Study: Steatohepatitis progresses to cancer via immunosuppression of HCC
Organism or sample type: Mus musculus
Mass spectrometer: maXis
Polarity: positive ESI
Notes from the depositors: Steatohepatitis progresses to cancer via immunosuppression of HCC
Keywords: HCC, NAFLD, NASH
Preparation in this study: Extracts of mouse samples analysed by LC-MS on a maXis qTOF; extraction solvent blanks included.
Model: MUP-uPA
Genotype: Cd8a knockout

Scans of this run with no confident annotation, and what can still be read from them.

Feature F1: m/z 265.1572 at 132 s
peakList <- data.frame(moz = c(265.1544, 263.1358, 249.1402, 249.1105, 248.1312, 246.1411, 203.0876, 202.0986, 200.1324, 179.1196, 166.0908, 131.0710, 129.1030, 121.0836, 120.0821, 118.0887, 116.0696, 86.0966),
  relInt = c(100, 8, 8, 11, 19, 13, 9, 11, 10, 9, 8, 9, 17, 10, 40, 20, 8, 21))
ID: Neutral losses: NH3 to 248.1312. C14H21N2O3+; most likely C14H20N2O3 as [M+H]+. No structure assigned. Class: Carboxylic acids and derivatives. This scan alone may not settle the call.
Structure candidates for C14H20N2O3 [M+H]+, most likely first: 0.17 2-(5-aminopentanoylamino)-3-phenylpropanoic acid, NCCCCC(=O)NC(Cc1ccccc1)C(=O)O | 0.03 2-(4-aminopentanoylamino)-3-phenylpropanoic acid, CC(N)CCC(=O)NC(Cc1ccccc1)C(=O)O | 0.80 other

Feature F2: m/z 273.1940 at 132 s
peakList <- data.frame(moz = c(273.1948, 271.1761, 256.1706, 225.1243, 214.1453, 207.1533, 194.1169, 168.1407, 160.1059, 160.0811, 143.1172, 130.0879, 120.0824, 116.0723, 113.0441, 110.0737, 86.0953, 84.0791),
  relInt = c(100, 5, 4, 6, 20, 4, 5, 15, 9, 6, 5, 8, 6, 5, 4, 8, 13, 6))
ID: C12H25N4O3+; most likely C12H24N4O3 as [M+H]+. No structure assigned. Class: Carboxylic acids and derivatives. This scan alone may not settle the call.
Structure candidates for C12H24N4O3 [M+H]+, most likely first: 0.11 CCC(C)C(NC(=O)CCCCNC(=N)N)C(=O)O (in silico) | 0.07 CC(C)CC(NC(=O)CCCCNC(=N)N)C(=O)O (in silico) | 0.82 other

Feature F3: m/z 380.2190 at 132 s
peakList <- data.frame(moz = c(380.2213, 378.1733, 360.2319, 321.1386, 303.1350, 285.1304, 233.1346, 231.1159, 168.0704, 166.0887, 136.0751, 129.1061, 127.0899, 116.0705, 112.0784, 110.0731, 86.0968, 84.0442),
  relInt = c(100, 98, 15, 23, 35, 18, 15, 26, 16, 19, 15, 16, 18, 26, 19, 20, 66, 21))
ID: Ion formula probably C19H30N3O5+. This scan alone may not settle the call.
Structure candidates for C19H29N3O5 [M+H]+, most likely first: 0.05 Leu-Phe-Thr, CC(C)CC(N)C(=O)NC(Cc1ccccc1)C(=O)NC(C(=O)O)C(C)O | 0.04 Phe-Ile-Thr, CCC(C)C(NC(=O)C(N)Cc1ccccc1)C(=O)NC(C(=O)O)C(C)O | 0.04 Phe-Leu-Thr, CC(C)CC(NC(=O)C(N)Cc1ccccc1)C(=O)NC(C(=O)O)C(C)O | 0.87 other

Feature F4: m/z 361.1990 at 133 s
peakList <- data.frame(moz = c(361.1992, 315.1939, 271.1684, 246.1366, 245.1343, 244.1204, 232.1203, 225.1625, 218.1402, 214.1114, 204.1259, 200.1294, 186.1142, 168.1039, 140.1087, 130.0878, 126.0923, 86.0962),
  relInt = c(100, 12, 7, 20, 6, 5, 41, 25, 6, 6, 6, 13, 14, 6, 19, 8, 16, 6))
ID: Neutral losses: CH2O2 to 315.1939. Ion formula probably C16H29N2O7+. This scan alone may not settle the call.

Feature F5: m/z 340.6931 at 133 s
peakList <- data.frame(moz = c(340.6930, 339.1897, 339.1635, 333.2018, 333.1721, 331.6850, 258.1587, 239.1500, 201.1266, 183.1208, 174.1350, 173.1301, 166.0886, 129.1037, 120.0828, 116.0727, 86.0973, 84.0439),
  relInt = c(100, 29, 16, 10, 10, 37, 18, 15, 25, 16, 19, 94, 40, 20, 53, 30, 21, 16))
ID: Fragments with one fitting formula: 116.0727 C5H10NO2+, 86.0973 C5H12N+.

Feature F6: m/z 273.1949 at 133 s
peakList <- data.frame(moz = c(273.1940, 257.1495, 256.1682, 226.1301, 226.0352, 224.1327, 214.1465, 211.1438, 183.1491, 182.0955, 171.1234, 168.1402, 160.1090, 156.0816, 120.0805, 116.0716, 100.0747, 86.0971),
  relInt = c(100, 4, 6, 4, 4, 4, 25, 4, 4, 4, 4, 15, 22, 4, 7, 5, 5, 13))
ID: Neutral losses: NH3 to 256.1682. C12H25N4O3+; most likely C12H24N4O3 as [M+H]+. No structure assigned. Class: Carboxylic acids and derivatives. This scan alone may not settle the call.
Structure candidates for C12H24N4O3 [M+H]+, most likely first: 0.11 CCC(C)C(NC(=O)CCCCNC(=N)N)C(=O)O (in silico) | 0.07 CC(C)CC(NC(=O)CCCCNC(=N)N)C(=O)O (in silico) | 0.82 other

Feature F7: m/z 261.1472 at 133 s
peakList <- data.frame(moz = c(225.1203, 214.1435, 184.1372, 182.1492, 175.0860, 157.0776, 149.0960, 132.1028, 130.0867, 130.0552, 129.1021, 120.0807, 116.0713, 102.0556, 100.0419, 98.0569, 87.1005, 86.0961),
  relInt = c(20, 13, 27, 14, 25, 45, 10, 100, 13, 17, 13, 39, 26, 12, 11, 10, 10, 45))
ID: Neutral losses: C5H7NO3 to 132.1028. C11H21N2O5+; most likely C11H20N2O5 as [M+H]+. No structure assigned. Class: Carboxylic acids and derivatives. This scan alone may not settle the call.
Structure candidates for C11H20N2O5 [M+H]+, most likely first: 0.26 gamma-Glutamylleucine, CC(C)CC(NC(=O)CCC(N)C(=O)O)C(=O)O | 0.14 gamma-Glu-Ile, CCC(C)C(NC(=O)CCC(N)C(=O)O)C(=O)O | 0.03 2-[[(4S)-4-amino-4-carboxybutanoyl]amino]hexanoic acid, CCCCC(NC(=O)CCC(N)C(=O)O)C(=O)O | 0.57 other

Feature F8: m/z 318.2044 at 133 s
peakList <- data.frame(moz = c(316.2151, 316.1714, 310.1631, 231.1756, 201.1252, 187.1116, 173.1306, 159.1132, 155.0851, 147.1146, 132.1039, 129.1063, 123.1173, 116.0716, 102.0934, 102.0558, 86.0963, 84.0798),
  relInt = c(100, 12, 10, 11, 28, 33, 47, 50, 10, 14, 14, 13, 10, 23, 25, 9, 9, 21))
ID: Ion formula probably C14H28N3O5+. This scan alone may not settle the call.
Structure candidates for C14H27N3O5 [M+H]+, most likely first: 0.11 Leu-Ser-Val, CC(C)CC(N)C(=O)NC(CO)C(=O)NC(C(=O)O)C(C)C | 0.09 Ser-Val-Ile, CCC(C)C(NC(=O)C(NC(=O)C(N)CO)C(C)C)C(=O)O | 0.06 Ile-Ser-Val, CCC(C)C(N)C(=O)NC(CO)C(=O)NC(C(=O)O)C(C)C | 0.06 Ser-Ile-Val, CCC(C)C(NC(=O)C(N)CO)C(=O)NC(C(=O)O)C(C)C | 0.05 Val-Ser-Ile, CCC(C)C(NC(=O)C(CO)NC(=O)C(N)C(C)C)C(=O)O | 0.63 other

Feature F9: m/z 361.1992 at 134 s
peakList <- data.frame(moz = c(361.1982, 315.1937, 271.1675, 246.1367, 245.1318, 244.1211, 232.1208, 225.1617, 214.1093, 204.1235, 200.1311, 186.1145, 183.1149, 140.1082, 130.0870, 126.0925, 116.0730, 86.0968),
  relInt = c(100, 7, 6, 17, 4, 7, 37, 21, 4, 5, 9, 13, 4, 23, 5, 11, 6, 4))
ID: Neutral losses: CH2O2 to 315.1937. Ion formula probably C16H29N2O7+. This scan alone may not settle the call.

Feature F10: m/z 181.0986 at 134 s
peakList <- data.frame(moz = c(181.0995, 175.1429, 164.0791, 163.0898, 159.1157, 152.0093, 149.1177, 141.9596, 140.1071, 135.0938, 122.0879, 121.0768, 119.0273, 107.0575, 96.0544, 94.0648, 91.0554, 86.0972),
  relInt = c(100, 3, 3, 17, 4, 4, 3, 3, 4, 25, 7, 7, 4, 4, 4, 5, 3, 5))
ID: Neutral losses: H2O to 163.0898, CH2O2 to 135.0938, C2H4O2 to 121.0768. Peaks explained: 135.0938 C8H11N2+, 121.0768 C7H9N2+. Ion formula probably C9H13N2O2+.

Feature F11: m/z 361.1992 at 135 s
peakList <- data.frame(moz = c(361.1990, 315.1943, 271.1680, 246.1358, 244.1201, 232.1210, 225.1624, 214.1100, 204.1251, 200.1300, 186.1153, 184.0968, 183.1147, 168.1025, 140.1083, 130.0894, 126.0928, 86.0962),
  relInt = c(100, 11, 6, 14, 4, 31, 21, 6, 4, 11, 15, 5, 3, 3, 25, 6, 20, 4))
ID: Neutral losses: CH2O2 to 315.1943. Ion formula probably C16H29N2O7+. This scan alone may not settle the call.

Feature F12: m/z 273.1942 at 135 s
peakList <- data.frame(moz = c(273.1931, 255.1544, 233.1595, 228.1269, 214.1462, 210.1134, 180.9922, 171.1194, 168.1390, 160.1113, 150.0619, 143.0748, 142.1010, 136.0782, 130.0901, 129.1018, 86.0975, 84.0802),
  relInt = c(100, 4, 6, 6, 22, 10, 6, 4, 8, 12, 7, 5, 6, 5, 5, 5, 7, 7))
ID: C12H25N4O3+; most likely C12H24N4O3 as [M+H]+. No structure assigned. Class: Carboxylic acids and derivatives. This scan alone may not settle the call.
Structure candidates for C12H24N4O3 [M+H]+, most likely first: 0.11 CCC(C)C(NC(=O)CCCCNC(=N)N)C(=O)O (in silico) | 0.07 CC(C)CC(NC(=O)CCCCNC(=N)N)C(=O)O (in silico) | 0.82 other

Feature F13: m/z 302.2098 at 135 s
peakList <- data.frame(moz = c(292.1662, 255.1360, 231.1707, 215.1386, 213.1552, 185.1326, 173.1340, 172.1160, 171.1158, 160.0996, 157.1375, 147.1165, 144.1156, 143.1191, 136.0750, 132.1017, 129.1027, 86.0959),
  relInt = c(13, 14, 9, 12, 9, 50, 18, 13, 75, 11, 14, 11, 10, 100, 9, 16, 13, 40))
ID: C14H28N3O4+; most likely C14H27N3O4 as [M+H]+. No structure assigned. This scan alone may not settle the call.
Structure candidates for C14H27N3O4 [M+H]+, most likely first: 0.15 Ala-Leu-Val, CC(C)CC(NC(=O)C(C)N)C(=O)NC(C(=O)O)C(C)C | 0.08 Ala-Ile-Val, CCC(C)C(NC(=O)C(C)N)C(=O)NC(C(=O)O)C(C)C | 0.03 Ala-Val-Leu, CC(C)CC(NC(=O)C(NC(=O)C(C)N)C(C)C)C(=O)O | 0.74 other

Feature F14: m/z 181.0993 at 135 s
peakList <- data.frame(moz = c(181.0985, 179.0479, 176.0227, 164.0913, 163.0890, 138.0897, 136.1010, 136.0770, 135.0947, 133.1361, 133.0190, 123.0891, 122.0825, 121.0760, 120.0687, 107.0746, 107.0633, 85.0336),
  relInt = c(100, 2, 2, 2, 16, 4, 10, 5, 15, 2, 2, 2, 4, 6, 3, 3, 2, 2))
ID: Neutral losses: H2O to 163.0890, CH3NO to 136.0770, CH2O2 to 135.0947. Composition C9H13N2O2+; not identified further. This scan alone may not settle the call.

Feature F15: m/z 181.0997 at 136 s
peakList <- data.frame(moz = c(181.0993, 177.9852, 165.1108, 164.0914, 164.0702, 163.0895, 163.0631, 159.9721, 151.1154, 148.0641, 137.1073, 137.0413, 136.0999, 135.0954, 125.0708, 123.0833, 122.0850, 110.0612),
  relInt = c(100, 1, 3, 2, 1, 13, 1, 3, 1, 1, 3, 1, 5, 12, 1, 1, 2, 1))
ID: Neutral losses: H2O to 163.0895, CH2O2 to 135.0954. Composition C9H13N2O2+; not identified further. This scan alone may not settle the call.

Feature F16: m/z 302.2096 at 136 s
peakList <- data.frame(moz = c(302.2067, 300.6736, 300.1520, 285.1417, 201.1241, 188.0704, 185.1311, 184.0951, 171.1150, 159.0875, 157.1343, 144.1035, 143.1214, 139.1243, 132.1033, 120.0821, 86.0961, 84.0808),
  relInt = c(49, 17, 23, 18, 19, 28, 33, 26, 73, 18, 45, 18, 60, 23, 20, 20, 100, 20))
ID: C14H28N3O4+; most likely C14H27N3O4 as [M+H]+. No structure assigned. This scan alone may not settle the call.
Structure candidates for C14H27N3O4 [M+H]+, most likely first: 0.15 Ala-Leu-Val, CC(C)CC(NC(=O)C(C)N)C(=O)NC(C(=O)O)C(C)C | 0.08 Ala-Ile-Val, CCC(C)C(NC(=O)C(C)N)C(=O)NC(C(=O)O)C(C)C | 0.03 Ala-Val-Leu, CC(C)CC(NC(=O)C(NC(=O)C(C)N)C(C)C)C(=O)O | 0.74 other

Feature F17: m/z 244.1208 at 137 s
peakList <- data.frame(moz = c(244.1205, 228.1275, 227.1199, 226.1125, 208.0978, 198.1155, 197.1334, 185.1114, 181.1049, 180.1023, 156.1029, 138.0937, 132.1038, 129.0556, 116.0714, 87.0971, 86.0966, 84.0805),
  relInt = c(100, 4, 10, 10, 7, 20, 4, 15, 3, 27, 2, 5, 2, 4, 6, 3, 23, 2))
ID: Neutral losses: H2O to 226.1125, CH2O2 to 198.1155. Fragment formulas: 198.1155 C10H16NO3+, 180.1023 C10H14NO2+, 86.0966 C5H12N+. Ion formula probably C11H18NO5+.

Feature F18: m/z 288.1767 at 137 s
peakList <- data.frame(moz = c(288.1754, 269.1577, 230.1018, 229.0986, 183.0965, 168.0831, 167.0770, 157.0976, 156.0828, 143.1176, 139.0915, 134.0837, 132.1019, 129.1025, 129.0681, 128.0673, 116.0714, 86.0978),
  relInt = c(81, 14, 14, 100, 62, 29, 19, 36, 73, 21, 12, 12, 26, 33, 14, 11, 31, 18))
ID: Fragments with one fitting formula: 116.0714 C5H10NO2+, 86.0978 C5H12N+.

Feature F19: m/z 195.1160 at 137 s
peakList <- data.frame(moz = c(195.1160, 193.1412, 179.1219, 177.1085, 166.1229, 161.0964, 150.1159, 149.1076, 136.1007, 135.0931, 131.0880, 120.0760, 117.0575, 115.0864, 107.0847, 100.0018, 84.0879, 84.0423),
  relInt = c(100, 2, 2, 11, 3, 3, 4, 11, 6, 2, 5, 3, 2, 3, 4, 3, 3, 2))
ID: Unknown.

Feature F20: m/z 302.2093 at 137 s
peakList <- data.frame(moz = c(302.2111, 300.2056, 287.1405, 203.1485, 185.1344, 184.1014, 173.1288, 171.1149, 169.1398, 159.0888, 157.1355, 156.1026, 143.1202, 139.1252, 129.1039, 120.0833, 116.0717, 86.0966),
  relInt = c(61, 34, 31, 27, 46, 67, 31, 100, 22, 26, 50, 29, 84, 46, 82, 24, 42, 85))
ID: C14H28N3O4+; most likely C14H27N3O4 as [M+H]+. No structure assigned. This scan alone may not settle the call.
Structure candidates for C14H27N3O4 [M+H]+, most likely first: 0.16 Ala-Leu-Val, CC(C)CC(NC(=O)C(C)N)C(=O)NC(C(=O)O)C(C)C | 0.08 Ala-Ile-Val, CCC(C)C(NC(=O)C(C)N)C(=O)NC(C(=O)O)C(C)C | 0.03 Ala-Val-Leu, CC(C)CC(NC(=O)C(NC(=O)C(C)N)C(C)C)C(=O)O | 0.73 other

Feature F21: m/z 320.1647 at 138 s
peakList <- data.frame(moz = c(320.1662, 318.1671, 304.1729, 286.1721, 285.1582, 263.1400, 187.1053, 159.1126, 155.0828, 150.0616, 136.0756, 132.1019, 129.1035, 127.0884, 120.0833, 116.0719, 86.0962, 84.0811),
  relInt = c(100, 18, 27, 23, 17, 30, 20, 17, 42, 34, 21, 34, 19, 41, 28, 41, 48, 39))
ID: Ion formula probably C16H22N3O4+. This scan alone may not settle the call.
Structure candidates for C16H21N3O4 [M+H]+, most likely first: 0.06 Gly-Phe-Pro, NCC(=O)NC(Cc1ccccc1)C(=O)N1CCCC1C(=O)O | 0.06 Gly-Pro-Phe, NCC(=O)N1CCCC1C(=O)NC(Cc1ccccc1)C(=O)O | 0.88 other

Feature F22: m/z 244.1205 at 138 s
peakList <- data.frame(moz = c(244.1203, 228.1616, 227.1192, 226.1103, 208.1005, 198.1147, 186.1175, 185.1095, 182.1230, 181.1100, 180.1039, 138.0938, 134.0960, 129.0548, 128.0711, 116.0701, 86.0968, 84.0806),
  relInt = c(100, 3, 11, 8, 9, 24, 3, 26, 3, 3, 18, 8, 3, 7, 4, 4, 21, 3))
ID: Neutral losses: H2O to 226.1103, 2 H2O to 208.1005, CH2O2 to 198.1147, CH2O2 + H2O to 180.1039. Assigned ions: 226.1103 C11H16NO4+, 198.1147 C10H16NO3+, 180.1039 C10H14NO2+, 138.0938 C8H12NO+, 129.0548 C6H9O3+, 86.0968 C5H12N+. Ion formula probably C11H18NO5+.

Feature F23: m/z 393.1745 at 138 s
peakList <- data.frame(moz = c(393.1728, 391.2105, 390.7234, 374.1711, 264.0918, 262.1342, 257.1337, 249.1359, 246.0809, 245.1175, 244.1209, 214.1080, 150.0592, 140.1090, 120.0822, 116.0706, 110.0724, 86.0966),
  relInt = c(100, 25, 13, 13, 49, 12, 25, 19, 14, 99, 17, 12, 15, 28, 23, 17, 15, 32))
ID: Fragments with one fitting formula: 116.0706 C5H10NO2+, 86.0966 C5H12N+.

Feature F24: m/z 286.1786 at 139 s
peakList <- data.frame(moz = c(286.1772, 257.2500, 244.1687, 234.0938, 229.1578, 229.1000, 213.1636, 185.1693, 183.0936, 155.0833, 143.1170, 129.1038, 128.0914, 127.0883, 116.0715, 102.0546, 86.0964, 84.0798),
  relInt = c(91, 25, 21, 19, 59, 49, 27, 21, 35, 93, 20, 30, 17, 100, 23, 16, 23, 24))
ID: Neutral losses: C2H2O to 244.1687. C13H24N3O4+; most likely C13H23N3O4 as [M+H]+. No structure assigned. This scan alone may not settle the call.
Structure candidates for C13H23N3O4 [M+H]+, most likely first: 0.13 CC(C)CC(N)C(=O)NCC(=O)N1CCCC1C(=O)O | 0.10 Gly-Leu-Pro, CC(C)CC(NC(=O)CN)C(=O)N1CCCC1C(=O)O | 0.06 Ile-Gly-Pro, CCC(C)C(N)C(=O)NCC(=O)N1CCCC1C(=O)O | 0.05 Gly-Ile-Pro, CCC(C)C(NC(=O)CN)C(=O)N1CCCC1C(=O)O | 0.05 Ala-Val-Pro, CC(N)C(=O)NC(C(=O)N1CCCC1C(=O)O)C(C)C | 0.61 other

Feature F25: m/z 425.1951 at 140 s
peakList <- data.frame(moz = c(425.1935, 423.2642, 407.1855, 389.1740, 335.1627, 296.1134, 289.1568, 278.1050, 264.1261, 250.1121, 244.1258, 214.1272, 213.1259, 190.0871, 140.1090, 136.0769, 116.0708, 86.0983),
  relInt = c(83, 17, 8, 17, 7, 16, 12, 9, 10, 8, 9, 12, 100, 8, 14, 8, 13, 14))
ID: Neutral losses: 2 H2O to 389.1740. C20H29N2O8+; most likely C20H28N2O8 as [M+H]+. No structure assigned. Class: Carboxylic acids and derivatives. This scan alone may not settle the call.
Structure candidates for C20H28N2O8 [M+H]+, most likely first: 0.09 O=C(CNC(Cc1ccccc1)C(=O)N1CCCC1C(=O)O)C(O)C(O)C(O)CO (in silico) | 0.04 O=C(O)C1CCCN1C(=O)C(Cc1ccccc1)NCC1(O)OC(CO)C(O)C1O (in silico) | 0.87 other
